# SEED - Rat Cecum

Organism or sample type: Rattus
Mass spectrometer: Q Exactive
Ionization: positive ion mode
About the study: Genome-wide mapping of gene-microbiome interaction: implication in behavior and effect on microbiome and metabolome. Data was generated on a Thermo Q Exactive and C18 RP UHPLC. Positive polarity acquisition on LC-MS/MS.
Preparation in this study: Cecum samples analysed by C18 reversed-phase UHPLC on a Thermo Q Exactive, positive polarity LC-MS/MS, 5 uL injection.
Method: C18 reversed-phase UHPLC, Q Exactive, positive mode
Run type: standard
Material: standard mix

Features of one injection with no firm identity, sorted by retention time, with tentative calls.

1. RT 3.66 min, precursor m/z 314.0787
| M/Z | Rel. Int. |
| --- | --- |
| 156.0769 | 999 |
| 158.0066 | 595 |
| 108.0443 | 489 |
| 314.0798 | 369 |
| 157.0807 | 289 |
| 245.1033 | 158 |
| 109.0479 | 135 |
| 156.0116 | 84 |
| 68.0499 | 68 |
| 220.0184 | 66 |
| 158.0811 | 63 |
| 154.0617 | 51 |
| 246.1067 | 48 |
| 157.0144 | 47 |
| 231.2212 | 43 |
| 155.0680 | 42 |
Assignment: Not annotated.

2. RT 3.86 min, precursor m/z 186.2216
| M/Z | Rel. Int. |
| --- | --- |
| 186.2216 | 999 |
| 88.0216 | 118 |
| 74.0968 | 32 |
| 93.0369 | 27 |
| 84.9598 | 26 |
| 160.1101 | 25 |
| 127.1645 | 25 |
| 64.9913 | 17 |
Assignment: Best ion formula, uncertain: C12H28N+.

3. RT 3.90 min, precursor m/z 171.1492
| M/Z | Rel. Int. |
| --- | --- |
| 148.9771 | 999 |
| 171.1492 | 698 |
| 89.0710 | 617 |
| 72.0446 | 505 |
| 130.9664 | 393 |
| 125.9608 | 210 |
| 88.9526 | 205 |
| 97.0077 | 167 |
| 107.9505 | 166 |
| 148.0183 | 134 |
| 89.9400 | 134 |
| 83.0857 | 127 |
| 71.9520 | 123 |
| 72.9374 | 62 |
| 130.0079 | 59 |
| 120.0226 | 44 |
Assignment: Best ion formula, uncertain: C9H19N2O+. Much of the strong signal is not assigned to this ion.
